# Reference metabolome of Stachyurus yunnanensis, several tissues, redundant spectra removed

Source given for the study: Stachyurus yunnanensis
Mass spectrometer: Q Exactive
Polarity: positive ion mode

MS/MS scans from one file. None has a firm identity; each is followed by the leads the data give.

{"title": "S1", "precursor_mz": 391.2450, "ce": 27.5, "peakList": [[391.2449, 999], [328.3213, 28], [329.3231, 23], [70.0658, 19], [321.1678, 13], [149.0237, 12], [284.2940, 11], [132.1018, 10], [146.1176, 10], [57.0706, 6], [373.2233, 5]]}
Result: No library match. No confident formula. By mass alone: 146.1176 C7H16NO2+, 132.1018 C6H14NO2+, 70.0658 C4H8N+. Commonly read as 70.0658 (proline immonium), though other structures fit.

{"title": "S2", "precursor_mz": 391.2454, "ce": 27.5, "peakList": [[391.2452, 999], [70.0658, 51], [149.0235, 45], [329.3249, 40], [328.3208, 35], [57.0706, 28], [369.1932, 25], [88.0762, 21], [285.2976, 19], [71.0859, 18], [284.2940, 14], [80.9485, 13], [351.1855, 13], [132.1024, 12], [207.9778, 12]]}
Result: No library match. No confident formula. By mass alone: 132.1024 C6H14NO2+, 88.0762 C4H10NO+, 71.0859 C5H11+, 70.0658 C4H8N+. Commonly read as 70.0658 (proline immonium), though other structures fit.

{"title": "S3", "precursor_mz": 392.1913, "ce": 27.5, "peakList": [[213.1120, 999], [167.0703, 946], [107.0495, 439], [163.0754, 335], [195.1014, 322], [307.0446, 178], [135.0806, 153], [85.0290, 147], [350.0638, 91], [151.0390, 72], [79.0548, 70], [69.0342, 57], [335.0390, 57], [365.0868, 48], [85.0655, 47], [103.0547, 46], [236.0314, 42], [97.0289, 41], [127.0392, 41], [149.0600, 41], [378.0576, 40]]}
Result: [M+NH4]+ of C17H26O9; a weak lead is Dihydrosyringin, COc1cc(CCCO)cc(OC)c1OC1OC(CO)C(O)C(O)C1O or something close to it. Likely class: Organooxygen compounds. Confidence 0.57.
Candidates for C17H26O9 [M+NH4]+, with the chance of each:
- Dihydrosyringin, COc1cc(CCCO)cc(OC)c1OC1OC(CO)C(O)C(O)C1O 0.57
- not listed 0.43
Annotated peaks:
- 69.0342: C4H5O+
- 79.0548: C6H7+
- 85.0290: C4H5O2+
- 85.0655: C5H9O+
- 97.0289: C5H5O2+
- 103.0547: C8H7+
- 107.0495: C7H7O+
- 127.0392: C6H7O3+
- 135.0806: C9H11O+
- 149.0600: C9H9O2+
- 151.0390: C8H7O3+
- 163.0754: C10H11O2+
- 167.0703: C9H11O3+
- 195.1014: C11H15O3+
- 213.1120: C11H17O4+

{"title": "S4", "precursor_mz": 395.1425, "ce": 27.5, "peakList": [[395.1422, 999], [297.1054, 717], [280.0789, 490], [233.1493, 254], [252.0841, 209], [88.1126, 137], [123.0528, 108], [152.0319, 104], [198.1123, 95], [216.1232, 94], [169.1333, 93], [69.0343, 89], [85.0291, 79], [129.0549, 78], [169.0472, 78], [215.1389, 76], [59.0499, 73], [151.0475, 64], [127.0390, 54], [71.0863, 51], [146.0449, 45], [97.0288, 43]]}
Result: Tentative composition C16H24N2NaO8+. Confidence 0.65.
Annotated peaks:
- 59.0499: C3H7O+
- 69.0343: C4H5O+
- 71.0863: C5H11+
- 85.0291: C4H5O2+
- 88.1126: C5H14N+
- 97.0288: C5H5O2+
- 123.0528: C4H8N2NaO+
- 127.0390: C6H7O3+
- 129.0549: C6H9O3+
- 146.0449: C5H8NO4+
- 151.0475: C5H8N2NaO2+
- 152.0319: C5H7NNaO3+
- 169.0472: C6H10NaO4+
- 169.1333: C9H17N2O+
- 198.1123: C10H16NO3+
- 215.1389: C10H19N2O3+
- 216.1232: C10H18NO4+
- 233.1493: C10H21N2O4+
- 252.0841: C10H15NNaO5+
- 280.0789: C11H15NNaO6+
- 297.1054: C11H18N2NaO6+
- 395.1422: C16H24N2NaO8+ precursor

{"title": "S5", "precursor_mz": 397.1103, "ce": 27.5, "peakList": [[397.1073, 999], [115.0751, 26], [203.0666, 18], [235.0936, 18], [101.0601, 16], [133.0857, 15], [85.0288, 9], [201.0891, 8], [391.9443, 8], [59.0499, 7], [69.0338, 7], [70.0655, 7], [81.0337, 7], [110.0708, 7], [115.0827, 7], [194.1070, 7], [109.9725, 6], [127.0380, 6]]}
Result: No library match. Formula candidates: C14H17N6O8+, score 0.29. By mass alone: 110.0708 C5H8N3+, 101.0601 C5H9O2+, 85.0288 C4H5O2+, 81.0337 C5H5O+, 70.0655 C4H8N+, 69.0338 C4H5O+. Commonly read as 110.0708 (histidine immonium), 70.0655 (proline immonium), though other structures fit.

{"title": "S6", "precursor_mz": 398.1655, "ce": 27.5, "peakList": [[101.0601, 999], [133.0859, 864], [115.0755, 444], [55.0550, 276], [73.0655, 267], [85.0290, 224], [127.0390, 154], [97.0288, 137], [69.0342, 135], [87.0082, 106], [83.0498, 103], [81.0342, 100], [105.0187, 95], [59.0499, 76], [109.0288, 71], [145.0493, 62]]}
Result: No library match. Formula candidates: C15H28NO11+, score 0.89. Assuming C15H28NO11+: main product ions: 145.0493 C6H9O4+, 133.0859 C6H13O3+, 127.0390 C6H7O3+, 115.0755 C6H11O2+, 109.0288 C6H5O2+, 105.0187 C3H5O4+, 101.0601 C5H9O2+, 97.0288 C5H5O2+, 87.0082 C3H3O3+, 85.0290 C4H5O2+, 83.0498 C5H7O+, 81.0342 C5H5O+, 73.0655 C4H9O+, 69.0342 C4H5O+, 59.0499 C3H7O+, 55.0550 C4H7+.

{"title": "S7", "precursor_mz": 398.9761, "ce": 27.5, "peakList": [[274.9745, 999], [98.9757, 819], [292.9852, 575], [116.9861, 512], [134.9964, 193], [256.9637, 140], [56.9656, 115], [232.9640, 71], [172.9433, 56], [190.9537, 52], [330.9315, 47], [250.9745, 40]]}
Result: Reads as inorganic or metal-containing ion. Confidence 0.80.

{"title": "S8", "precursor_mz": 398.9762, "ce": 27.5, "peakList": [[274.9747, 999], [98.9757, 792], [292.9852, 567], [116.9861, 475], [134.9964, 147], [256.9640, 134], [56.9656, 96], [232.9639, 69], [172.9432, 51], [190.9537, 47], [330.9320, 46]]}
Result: Reads as inorganic or metal-containing ion. Confidence 0.80.

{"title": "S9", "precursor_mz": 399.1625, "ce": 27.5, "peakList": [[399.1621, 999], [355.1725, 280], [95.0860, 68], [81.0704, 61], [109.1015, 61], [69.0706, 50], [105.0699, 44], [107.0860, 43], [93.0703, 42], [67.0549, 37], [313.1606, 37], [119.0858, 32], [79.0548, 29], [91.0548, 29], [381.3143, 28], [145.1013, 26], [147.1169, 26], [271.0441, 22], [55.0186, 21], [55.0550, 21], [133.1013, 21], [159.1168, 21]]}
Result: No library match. Formula candidates: C17H28NaO9+, score 0.36. Precursor loses CO2 to 355.1725. By mass alone: 159.1168 C12H15+, 147.1169 C11H15+, 145.1013 C11H13+, 133.1013 C10H13+, 119.0858 C9H11+, 109.1015 C8H13+, 107.0860 C8H11+, 105.0699 C8H9+, 95.0860 C7H11+, 93.0703 C7H9+, 91.0548 C7H7+, 81.0704 C6H9+, 79.0548 C6H7+, 69.0706 C5H9+, 67.0549 C5H7+.

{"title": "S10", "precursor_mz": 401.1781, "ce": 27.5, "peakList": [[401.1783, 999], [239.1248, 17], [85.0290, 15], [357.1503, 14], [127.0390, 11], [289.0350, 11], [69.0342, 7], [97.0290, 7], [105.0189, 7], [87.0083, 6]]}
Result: Tentative composition C17H30NaO9+. Confidence 0.52.
Annotated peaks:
- 69.0342: C4H5O+
- 85.0290: C4H5O2+
- 87.0083: C3H3O3+
- 97.0290: C5H5O2+
- 105.0189: C3H5O4+
- 127.0390: C6H7O3+
- 239.1248: C11H20NaO4+
- 401.1783: C17H30NaO9+ precursor

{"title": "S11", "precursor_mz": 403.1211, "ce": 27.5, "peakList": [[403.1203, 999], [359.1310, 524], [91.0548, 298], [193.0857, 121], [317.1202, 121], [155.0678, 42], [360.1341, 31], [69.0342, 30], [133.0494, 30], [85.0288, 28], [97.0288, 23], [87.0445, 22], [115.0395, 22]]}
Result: Ion C15H24NaO11+, likely [M+Na]+ of C15H24O11; structure open. Confidence 0.82.
Annotated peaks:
- 69.0342: C4H5O+
- 85.0288: C4H5O2+
- 87.0445: C4H7O2+
- 91.0548: C7H7+
- 97.0288: C5H5O2+
- 115.0395: C5H7O3+
- 133.0494: C5H9O4+
- 155.0678: C6H12NaO3+
- 193.0857: C11H13O3+
- 317.1202: C12H22NaO8+
- 359.1310: C14H24NaO9+
- 403.1203: C15H24NaO11+ precursor

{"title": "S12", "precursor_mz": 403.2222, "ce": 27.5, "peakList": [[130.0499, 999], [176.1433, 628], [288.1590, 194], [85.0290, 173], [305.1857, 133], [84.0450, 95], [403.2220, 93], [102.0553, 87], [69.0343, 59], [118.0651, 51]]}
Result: Tentative composition C22H31N2O5+. Confidence 0.51.
Annotated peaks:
- 69.0343: C4H5O+
- 84.0450: C4H6NO+
- 85.0290: C4H5O2+
- 102.0553: C4H8NO2+
- 118.0651: C8H8N+
- 130.0499: C5H8NO3+
- 176.1433: C12H18N+
- 288.1590: C17H22NO3+
- 305.1857: C17H25N2O3+
- 403.2220: C22H31N2O5+ precursor

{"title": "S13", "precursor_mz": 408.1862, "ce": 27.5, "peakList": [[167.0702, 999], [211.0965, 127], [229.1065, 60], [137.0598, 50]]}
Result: [M+NH4]+ of C17H26O10; a weak lead is COc1cc(CC(O)CO)cc(OC)c1OC1OC(CO)C(O)C(O)C1O or something close to it. Confidence 0.52.
Candidates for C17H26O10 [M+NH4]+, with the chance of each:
- COc1cc(CC(O)CO)cc(OC)c1OC1OC(CO)C(O)C(O)C1O 0.52
- Todatriol glucoside, COc1cc(CC(O)COC2OC(CO)C(O)C(O)C2O)cc(O)c1OC 0.10
- COc1cc(CC(O)COC2OC(CO)C(O)C(O)C2O)cc(OC)c1O 0.06
- not listed 0.32
Annotated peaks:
- 137.0598: C8H9O2+
- 167.0702: C9H11O3+
- 211.0965: C11H15O4+
- 229.1065: C11H17O5+

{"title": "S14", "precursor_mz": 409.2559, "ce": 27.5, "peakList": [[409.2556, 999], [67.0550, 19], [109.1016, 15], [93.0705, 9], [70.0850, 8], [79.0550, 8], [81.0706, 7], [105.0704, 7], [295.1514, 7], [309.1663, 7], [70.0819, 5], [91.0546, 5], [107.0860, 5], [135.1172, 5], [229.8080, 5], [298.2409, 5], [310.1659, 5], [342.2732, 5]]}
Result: Ion C21H38NaO6+, likely [M+Na]+ of C21H38O6; structure open. Confidence 0.82.
Annotated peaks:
- 67.0550: C5H7+
- 79.0550: C6H7+
- 81.0706: C6H9+
- 91.0546: C7H7+
- 93.0705: C7H9+
- 105.0704: C8H9+
- 107.0860: C8H11+
- 109.1016: C8H13+
- 135.1172: C10H15+
- 295.1514: C14H24NaO5+
- 409.2556: C21H38NaO6+ precursor

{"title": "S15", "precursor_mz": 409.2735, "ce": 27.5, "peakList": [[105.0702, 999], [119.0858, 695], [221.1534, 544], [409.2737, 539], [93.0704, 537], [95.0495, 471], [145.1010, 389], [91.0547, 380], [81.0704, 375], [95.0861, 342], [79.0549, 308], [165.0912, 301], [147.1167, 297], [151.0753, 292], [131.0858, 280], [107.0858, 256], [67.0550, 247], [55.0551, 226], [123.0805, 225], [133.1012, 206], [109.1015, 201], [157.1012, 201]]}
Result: Ion C27H37O3+, likely [M+H]+ of C27H36O3; structure open. Confidence 0.81.
Candidates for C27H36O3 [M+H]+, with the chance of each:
- Apo-10'-violaxanthal, CC(C=CC=O)=CC=CC=C(C)C=CC=C(C)C=CC12OC1(C)CC(O)CC2(C)C 0.23
- CC(C=CC=O)=CC=CC=C(C)C=CC=C(C)C1C=C2C(C)(C)CC(O)CC2(C)O1 (in silico) 0.05
- CC(=O)CCCC(C)(C)C(=O)C=CC(C)=CC=CC(C)=CC=CC=C(C)C=CC=O 0.03
- not listed 0.69
Annotated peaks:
- 55.0551: C4H7+
- 67.0550: C5H7+
- 79.0549: C6H7+
- 81.0704: C6H9+
- 91.0547: C7H7+
- 93.0704: C7H9+
- 95.0495: C6H7O+
- 95.0861: C7H11+
- 105.0702: C8H9+
- 107.0858: C8H11+
- 109.1015: C8H13+
- 119.0858: C9H11+
- 123.0805: C8H11O+
- 131.0858: C10H11+
- 133.1012: C10H13+
- 145.1010: C11H13+
- 147.1167: C11H15+
- 151.0753: C9H11O2+
- 157.1012: C12H13+
- 165.0912: C10H13O2+
- 221.1534: C14H21O2+
- 409.2737: C27H37O3+ precursor

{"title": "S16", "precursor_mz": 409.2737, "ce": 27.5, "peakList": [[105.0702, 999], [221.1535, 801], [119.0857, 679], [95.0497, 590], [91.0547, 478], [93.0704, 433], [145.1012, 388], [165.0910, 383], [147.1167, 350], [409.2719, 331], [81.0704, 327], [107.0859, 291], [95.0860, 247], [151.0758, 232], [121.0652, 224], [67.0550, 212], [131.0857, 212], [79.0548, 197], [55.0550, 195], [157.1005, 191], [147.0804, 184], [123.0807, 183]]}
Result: Ion C27H37O3+, likely [M+H]+ of C27H36O3; structure open. Confidence 0.80.
Candidates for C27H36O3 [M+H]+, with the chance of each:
- Apo-10'-violaxanthal, CC(C=CC=O)=CC=CC=C(C)C=CC=C(C)C=CC12OC1(C)CC(O)CC2(C)C 0.23
- CC(C=CC=O)=CC=CC=C(C)C=CC=C(C)C1C=C2C(C)(C)CC(O)CC2(C)O1 (in silico) 0.05
- CC(=O)CCCC(C)(C)C(=O)C=CC(C)=CC=CC(C)=CC=CC=C(C)C=CC=O 0.03
- not listed 0.69
Annotated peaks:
- 55.0550: C4H7+
- 67.0550: C5H7+
- 79.0548: C6H7+
- 81.0704: C6H9+
- 91.0547: C7H7+
- 93.0704: C7H9+
- 95.0497: C6H7O+
- 95.0860: C7H11+
- 105.0702: C8H9+
- 107.0859: C8H11+
- 119.0857: C9H11+
- 121.0652: C8H9O+
- 123.0807: C8H11O+
- 131.0857: C10H11+
- 145.1012: C11H13+
- 147.0804: C10H11O+
- 147.1167: C11H15+
- 151.0758: C9H11O2+
- 157.1005: C12H13+
- 165.0910: C10H13O2+
- 221.1535: C14H21O2+
- 409.2719: C27H37O3+ precursor

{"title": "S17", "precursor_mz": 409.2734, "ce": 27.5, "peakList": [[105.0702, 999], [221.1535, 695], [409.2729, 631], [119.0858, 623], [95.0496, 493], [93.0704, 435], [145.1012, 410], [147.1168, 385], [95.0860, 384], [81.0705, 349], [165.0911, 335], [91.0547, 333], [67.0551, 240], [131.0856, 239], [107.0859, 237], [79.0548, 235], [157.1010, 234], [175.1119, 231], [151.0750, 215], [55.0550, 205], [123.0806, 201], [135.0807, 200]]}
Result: Ion C27H37O3+, likely [M+H]+ of C27H36O3; structure open. Confidence 0.81.
Candidates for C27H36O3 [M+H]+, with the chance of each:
- Apo-10'-violaxanthal, CC(C=CC=O)=CC=CC=C(C)C=CC=C(C)C=CC12OC1(C)CC(O)CC2(C)C 0.23
- CC(C=CC=O)=CC=CC=C(C)C=CC=C(C)C1C=C2C(C)(C)CC(O)CC2(C)O1 (in silico) 0.05
- CC(=O)CCCC(C)(C)C(=O)C=CC(C)=CC=CC(C)=CC=CC=C(C)C=CC=O 0.03
- not listed 0.69
Annotated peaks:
- 55.0550: C4H7+
- 67.0551: C5H7+
- 79.0548: C6H7+
- 81.0705: C6H9+
- 91.0547: C7H7+
- 93.0704: C7H9+
- 95.0496: C6H7O+
- 95.0860: C7H11+
- 105.0702: C8H9+
- 107.0859: C8H11+
- 119.0858: C9H11+
- 123.0806: C8H11O+
- 131.0856: C10H11+
- 135.0807: C9H11O+
- 145.1012: C11H13+
- 147.1168: C11H15+
- 151.0750: C9H11O2+
- 157.1010: C12H13+
- 165.0911: C10H13O2+
- 175.1119: C12H15O+
- 221.1535: C14H21O2+
- 409.2729: C27H37O3+ precursor

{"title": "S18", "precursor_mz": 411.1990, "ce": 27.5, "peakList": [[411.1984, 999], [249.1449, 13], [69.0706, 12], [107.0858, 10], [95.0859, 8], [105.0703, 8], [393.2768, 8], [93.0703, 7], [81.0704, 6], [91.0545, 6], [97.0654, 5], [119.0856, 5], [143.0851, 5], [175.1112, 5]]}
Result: Tentative composition C19H32NaO8+. Confidence 0.51.
Annotated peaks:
- 69.0706: C5H9+
- 81.0704: C6H9+
- 91.0545: C7H7+
- 93.0703: C7H9+
- 95.0859: C7H11+
- 97.0654: C6H9O+
- 105.0703: C8H9+
- 107.0858: C8H11+
- 119.0856: C9H11+
- 143.0851: C11H11+
- 175.1112: C12H15O+
- 411.1984: C19H32NaO8+ precursor

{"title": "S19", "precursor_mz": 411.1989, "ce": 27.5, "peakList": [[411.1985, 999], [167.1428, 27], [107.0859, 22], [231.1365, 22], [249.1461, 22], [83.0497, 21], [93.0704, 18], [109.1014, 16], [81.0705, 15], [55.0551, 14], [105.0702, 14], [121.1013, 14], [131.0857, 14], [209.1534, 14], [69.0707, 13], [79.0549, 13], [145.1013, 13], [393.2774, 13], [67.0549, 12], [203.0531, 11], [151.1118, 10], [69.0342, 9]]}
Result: Tentative composition C19H32NaO8+. Confidence 0.82.
Annotated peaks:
- 55.0551: C4H7+
- 67.0549: C5H7+
- 69.0342: C4H5O+
- 69.0707: C5H9+
- 79.0549: C6H7+
- 81.0705: C6H9+
- 83.0497: C5H7O+
- 93.0704: C7H9+
- 105.0702: C8H9+
- 107.0859: C8H11+
- 109.1014: C8H13+
- 121.1013: C9H13+
- 131.0857: C10H11+
- 145.1013: C11H13+
- 151.1118: C10H15O+
- 167.1428: C11H19O+
- 203.0531: C6H12NaO6+
- 209.1534: C13H21O2+
- 231.1365: C13H20NaO2+
- 249.1461: C13H22NaO3+
- 411.1985: C19H32NaO8+ precursor

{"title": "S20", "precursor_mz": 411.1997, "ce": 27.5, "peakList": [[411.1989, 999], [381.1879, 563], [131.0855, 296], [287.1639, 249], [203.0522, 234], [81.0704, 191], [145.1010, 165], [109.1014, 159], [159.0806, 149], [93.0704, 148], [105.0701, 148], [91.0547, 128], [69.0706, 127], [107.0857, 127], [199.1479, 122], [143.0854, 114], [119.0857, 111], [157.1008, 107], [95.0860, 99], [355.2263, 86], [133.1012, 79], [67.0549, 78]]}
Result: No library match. No confident formula. By mass alone: 157.1008 C12H13+, 145.1010 C11H13+, 143.0854 C11H11+, 133.1012 C10H13+, 131.0855 C10H11+, 119.0857 C9H11+, 109.1014 C8H13+, 107.0857 C8H11+, 105.0701 C8H9+, 95.0860 C7H11+, 93.0704 C7H9+, 91.0547 C7H7+, 81.0704 C6H9+, 69.0706 C5H9+, 67.0549 C5H7+. Commonly read as 91.0547 (benzyl or tropylium), though other structures fit.

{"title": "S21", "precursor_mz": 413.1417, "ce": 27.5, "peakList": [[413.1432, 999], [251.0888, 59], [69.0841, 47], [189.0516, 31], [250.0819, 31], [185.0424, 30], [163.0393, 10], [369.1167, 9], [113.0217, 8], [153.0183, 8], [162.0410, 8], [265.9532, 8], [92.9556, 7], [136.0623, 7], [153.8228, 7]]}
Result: [M+Na]+ of C17H26O10; a weak lead is COc1cc(CC(O)CO)cc(OC)c1OC1OC(CO)C(O)C(O)C1O or something close to it. Confidence 0.57.
Candidates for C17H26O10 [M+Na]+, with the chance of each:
- COc1cc(CC(O)CO)cc(OC)c1OC1OC(CO)C(O)C(O)C1O 0.57
- not listed 0.43
Annotated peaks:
- 113.0217: C3H6NaO3+
- 153.0183: C7H5O4+
- 163.0393: C9H7O3+
- 185.0424: C6H10NaO5+
- 189.0516: C9H10NaO3+
- 250.0819: C11H15NaO5+•
- 251.0888: C11H16NaO5+
- 369.1167: C15H22NaO9+
- 413.1432: C17H26NaO10+ precursor

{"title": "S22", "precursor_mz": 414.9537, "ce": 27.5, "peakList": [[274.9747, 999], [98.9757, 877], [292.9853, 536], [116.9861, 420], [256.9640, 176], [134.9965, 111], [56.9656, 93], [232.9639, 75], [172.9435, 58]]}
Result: Reads as inorganic or metal-containing ion. Confidence 0.80.
